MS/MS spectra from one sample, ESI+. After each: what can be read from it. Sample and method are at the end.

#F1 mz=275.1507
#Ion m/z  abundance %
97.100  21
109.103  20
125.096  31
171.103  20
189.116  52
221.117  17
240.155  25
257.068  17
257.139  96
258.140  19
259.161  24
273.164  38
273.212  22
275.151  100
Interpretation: Precursor loses H2O to 257.139. Fragments with one fitting formula: 97.100 C7H13+. No formula scored well. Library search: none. Eluted at 2.8 min.

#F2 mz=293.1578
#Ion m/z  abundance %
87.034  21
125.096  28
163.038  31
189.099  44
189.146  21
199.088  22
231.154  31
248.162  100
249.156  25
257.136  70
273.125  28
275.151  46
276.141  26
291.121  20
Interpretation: Precursor loses H2O to 275.151, 2 H2O to 257.136. Ranked ion formulas (unconfirmed): C13H25O7+ 0.60. If right, neutral C13H24O7, [M+H]+. Assuming C13H25O7+: fragments: 275.151 C13H23O6+, 257.136 C13H21O5+, 125.096 C8H13O+. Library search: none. Eluted at 2.8 min.

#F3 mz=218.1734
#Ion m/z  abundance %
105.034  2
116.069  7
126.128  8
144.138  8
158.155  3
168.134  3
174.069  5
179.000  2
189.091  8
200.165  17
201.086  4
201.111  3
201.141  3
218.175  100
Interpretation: Best ion formula, uncertain: C11H24NO3+. Eluted at 2.7 min.

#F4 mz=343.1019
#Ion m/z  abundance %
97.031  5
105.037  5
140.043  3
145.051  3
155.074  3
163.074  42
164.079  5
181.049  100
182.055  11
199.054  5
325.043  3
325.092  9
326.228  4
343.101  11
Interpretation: C15H19O9+; most likely C15H18O9 as [M+H]+. No structure assigned. A better scan would help confirm this. Estimated probability 0.74. Eluted at 2.9 min.
Peak assignments: m/z 343.101 C15H19O9+ precursor; m/z 325.092 C15H17O8+ (H2O lost); m/z 181.049 C9H9O4+; m/z 163.074 C10H11O2+

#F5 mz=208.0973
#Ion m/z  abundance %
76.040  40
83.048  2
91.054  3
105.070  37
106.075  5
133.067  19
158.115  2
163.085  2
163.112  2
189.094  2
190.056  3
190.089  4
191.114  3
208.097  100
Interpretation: C11H14NO3+; most likely C11H13NO3 as [M+H]+. No structure assigned. A better scan would help confirm this. Estimated probability 0.92. Eluted at 2.7 min.
Structure candidates for C11H13NO3 [M+H]+, most likely first: Phenylpropionylglycine, O=C(O)CNC(=O)CCc1ccccc1, p=0.19; something else, p=0.81
Peak assignments: m/z 208.097 C11H14NO3+ precursor; m/z 105.070 C8H9+; m/z 91.054 C7H7+; m/z 83.048 C5H7O+; m/z 76.040 C2H6NO2+

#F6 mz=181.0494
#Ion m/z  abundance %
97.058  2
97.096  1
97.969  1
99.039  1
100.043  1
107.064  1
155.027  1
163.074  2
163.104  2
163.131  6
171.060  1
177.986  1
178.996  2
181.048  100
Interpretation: Best ion formula, uncertain: C9H9O4+. A better scan would help confirm this. Eluted at 2.9 min.

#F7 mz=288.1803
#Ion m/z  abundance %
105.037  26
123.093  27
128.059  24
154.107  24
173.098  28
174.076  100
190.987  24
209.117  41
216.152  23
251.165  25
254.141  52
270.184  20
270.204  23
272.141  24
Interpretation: Fragments with one fitting formula: 123.093 C7H11N2+. Ranked ion formulas (unconfirmed): C14H26NO5+ 0.30. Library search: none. Eluted at 2.7 min.

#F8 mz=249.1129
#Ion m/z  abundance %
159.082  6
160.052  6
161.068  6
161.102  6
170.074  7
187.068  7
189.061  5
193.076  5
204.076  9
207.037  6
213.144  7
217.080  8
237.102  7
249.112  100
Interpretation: Best ion formula, uncertain: C14H17O4+. A better scan would help confirm this. Eluted at 2.7 min.

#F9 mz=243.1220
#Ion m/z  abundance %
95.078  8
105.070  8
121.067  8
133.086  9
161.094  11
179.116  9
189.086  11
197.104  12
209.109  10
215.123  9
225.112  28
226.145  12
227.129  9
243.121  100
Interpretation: Best ion formula, uncertain: C12H19O5+. Eluted at 2.9 min.

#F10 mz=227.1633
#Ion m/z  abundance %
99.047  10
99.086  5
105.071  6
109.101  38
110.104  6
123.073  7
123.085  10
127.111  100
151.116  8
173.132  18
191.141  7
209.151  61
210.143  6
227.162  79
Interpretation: C13H23O3+; most likely C13H22O3 as [M+H]+. No structure assigned. Estimated probability 0.81. Eluted at 2.9 min.
Peak assignments: m/z 227.162 C13H23O3+ precursor; m/z 209.151 C13H21O2+ (H2O lost); m/z 191.141 C13H19O+ (2 H2O lost); m/z 173.132 C13H17+ (3 H2O lost); m/z 127.111 C8H15O+; m/z 109.101 C8H13+; m/z 105.071 C8H9+

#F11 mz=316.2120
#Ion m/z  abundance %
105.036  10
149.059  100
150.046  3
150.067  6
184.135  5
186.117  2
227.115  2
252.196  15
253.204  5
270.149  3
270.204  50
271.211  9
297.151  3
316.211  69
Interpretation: Best ion formula, uncertain: C16H30NO5+. Estimated probability 0.71. Eluted at 2.9 min.
Peak assignments: m/z 270.204 C15H28NO3+ (CH2O2 lost); m/z 252.196 C15H26NO2+ (CH2O2 + H2O lost); m/z 184.135 C10H18NO2+; m/z 149.059 C9H9O2+

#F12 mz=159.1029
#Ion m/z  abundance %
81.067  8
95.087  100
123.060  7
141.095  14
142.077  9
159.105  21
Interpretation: C8H15O3+; most likely C8H14O3 as [M+H]+. No structure assigned. A better scan would help confirm this. Estimated probability 0.70. Eluted at 2.8 min.
Peak assignments: m/z 95.087 C7H11+ (CH2O2 + H2O lost)

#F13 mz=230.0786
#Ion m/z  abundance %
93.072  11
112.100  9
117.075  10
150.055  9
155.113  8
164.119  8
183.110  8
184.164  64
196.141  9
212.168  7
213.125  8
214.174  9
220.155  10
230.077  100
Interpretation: Best ion formula, uncertain: C11H13NNaO3+. This ion alone may not settle the call. Eluted at 2.7 min.

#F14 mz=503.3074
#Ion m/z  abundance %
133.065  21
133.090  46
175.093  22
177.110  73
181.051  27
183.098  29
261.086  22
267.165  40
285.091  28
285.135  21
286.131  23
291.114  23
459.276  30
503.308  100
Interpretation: Best ion formula, uncertain: C22H47O12+. A better scan would help confirm this. Some main peaks are unassigned, so the spectrum may be mixed. Eluted at 2.8 min.

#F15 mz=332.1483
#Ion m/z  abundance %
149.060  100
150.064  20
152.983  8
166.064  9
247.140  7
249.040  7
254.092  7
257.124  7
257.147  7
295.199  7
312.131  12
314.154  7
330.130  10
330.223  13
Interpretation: Best ion formula, uncertain: C18H22NO5+. Estimated probability 0.54. Eluted at 2.8 min.
Peak assignments: m/z 166.064 C12H8N+; m/z 149.060 C9H9O2+

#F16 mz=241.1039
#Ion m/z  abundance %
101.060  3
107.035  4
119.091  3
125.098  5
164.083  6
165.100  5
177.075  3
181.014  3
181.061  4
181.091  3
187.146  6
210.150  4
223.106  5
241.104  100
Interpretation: Best ion formula, uncertain: C10H18NaO5+. This ion alone may not settle the call. Eluted at 2.9 min.

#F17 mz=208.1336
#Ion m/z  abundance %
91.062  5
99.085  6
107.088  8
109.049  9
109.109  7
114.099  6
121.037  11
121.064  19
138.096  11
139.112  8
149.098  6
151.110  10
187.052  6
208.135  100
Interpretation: Composition C12H18NO2+; not identified further. A better scan would help confirm this. Eluted at 2.9 min.

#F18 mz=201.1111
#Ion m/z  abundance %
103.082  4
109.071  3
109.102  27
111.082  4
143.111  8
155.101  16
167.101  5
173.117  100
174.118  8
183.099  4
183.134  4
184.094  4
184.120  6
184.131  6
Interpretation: Composition C10H17O4+; not identified further. A better scan would help confirm this. Estimated probability 0.97. Eluted at 2.8 min.
Structure candidates for C10H16O4 [M+H]+, most likely first: Camphoric acid, CC1(C(=O)O)CCC(C(=O)O)C1(C)C, p=0.39; something else, p=0.61
Peak assignments: m/z 173.117 C9H17O3+ (CO lost); m/z 109.102 C8H13+ (C2H4O4 lost)

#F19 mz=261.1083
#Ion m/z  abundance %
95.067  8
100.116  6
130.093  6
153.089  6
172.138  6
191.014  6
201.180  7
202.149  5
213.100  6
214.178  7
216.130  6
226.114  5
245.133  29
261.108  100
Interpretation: Best ion formula, uncertain: C13H18NaO4+. This ion alone may not settle the call. Eluted at 2.7 min.

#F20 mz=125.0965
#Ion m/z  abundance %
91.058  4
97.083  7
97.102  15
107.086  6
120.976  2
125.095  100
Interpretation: C8H13O+; most likely C8H12O as [M+H]+. No structure assigned. Estimated probability 0.81. Eluted at 2.7 min.
Structure candidates for C8H12O [M+H]+, most likely first: 1-(1,2-dimethyl-3-methylidenecyclopropyl)ethanone, C=C1C(C)C1(C)C(C)=O, p=0.18; 5-Methyl-3-methylene-5-hexen-2-one, C=C(C)CC(=C)C(C)=O, p=0.05; 4-methylhepta-4,6-dien-2-one, C=CC=C(C)CC(C)=O, p=0.04; 2,3,4-trimethylcyclopent-2-en-1-one, CC1=C(C)C(C)CC1=O, p=0.03; something else, p=0.70
Peak assignments: m/z 125.095 C8H13O+ precursor; m/z 107.086 C8H11+ (H2O lost); m/z 97.102 C7H13+ (CO lost)

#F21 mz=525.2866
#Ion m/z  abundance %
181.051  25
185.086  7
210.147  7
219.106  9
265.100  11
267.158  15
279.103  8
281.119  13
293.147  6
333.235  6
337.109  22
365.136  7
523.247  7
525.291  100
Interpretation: Best ion formula, uncertain: C22H46NaO12+. This ion alone may not settle the call. Eluted at 2.8 min.

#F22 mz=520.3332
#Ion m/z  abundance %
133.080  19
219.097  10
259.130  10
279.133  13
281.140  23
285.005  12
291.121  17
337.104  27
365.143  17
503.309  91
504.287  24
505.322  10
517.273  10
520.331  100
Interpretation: Best ion formula, uncertain: C22H50NO12+. A better scan would help confirm this. Eluted at 2.8 min.

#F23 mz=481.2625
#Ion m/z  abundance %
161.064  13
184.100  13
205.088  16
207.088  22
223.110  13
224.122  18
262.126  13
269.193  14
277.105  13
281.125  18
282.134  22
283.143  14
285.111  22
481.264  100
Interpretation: Best ion formula, uncertain: C20H42NaO11+. This ion alone may not settle the call. Eluted at 2.7 min.

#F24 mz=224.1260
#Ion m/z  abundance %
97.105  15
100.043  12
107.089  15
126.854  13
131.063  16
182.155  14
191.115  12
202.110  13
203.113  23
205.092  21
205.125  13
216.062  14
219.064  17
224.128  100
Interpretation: Composition C10H19NNaO3+; not identified further. This ion alone may not settle the call. Some main peaks are unassigned, so the spectrum may be mixed. Eluted at 2.8 min.

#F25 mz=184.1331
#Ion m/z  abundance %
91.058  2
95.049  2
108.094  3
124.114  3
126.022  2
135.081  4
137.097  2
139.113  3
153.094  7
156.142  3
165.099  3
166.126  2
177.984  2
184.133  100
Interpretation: Composition C10H18NO2+; not identified further. Eluted at 2.7 min.

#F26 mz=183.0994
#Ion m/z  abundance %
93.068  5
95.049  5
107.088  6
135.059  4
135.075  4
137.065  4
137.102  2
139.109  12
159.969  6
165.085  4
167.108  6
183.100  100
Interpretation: Best ion formula, uncertain: C10H15O3+. A better scan would help confirm this. Eluted at 2.7 min.

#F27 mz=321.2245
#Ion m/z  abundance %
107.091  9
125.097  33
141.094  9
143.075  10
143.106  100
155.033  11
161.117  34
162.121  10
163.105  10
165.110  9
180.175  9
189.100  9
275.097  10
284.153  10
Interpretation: Composition C16H33O6+; not identified further. A better scan would help confirm this. Estimated probability 0.96. Eluted at 2.7 min.
Peak assignments: m/z 161.117 C8H17O3+; m/z 143.106 C8H15O2+; m/z 125.097 C8H13O+

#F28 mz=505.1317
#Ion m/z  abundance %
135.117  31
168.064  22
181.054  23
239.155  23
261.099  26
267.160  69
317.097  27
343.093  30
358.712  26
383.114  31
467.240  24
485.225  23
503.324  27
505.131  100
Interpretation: Composition C22H26NaO12+; not identified further. This ion alone may not settle the call. Eluted at 2.9 min.

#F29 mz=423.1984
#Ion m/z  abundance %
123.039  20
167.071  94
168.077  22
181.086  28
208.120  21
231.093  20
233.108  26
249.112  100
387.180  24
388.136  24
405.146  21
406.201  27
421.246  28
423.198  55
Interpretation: Tentatively 5,5'-Dimethoxysecoisolariciresinol, COc1cc(CC(CO)C(CO)Cc2cc(OC)c(O)c(OC)c2)cc(OC)c1O (C22H30O8, [M+H]+). Class: Dibenzylbutane lignans. A better scan would help confirm this. Estimated probability 0.52. Eluted at 2.8 min.
Structure candidates for C22H30O8 [M+H]+, most likely first: 5,5'-Dimethoxysecoisolariciresinol, COc1cc(CC(CO)C(CO)Cc2cc(OC)c(O)c(OC)c2)cc(OC)c1O, p=0.52; something else, p=0.48
Peak assignments: m/z 423.198 C22H31O8+ precursor; m/z 387.180 C22H27O6+ (2 H2O lost); m/z 249.112 C14H17O4+; m/z 181.086 C10H13O3+; m/z 167.071 C9H11O3+

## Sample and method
Source: Homo sapiens
Instrument: maXis
Extract: 80% methanol
Clinical group: deceased
Material: skin swab
Method: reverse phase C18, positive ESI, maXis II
Treatment: decomposition of donor body outdoors
Study: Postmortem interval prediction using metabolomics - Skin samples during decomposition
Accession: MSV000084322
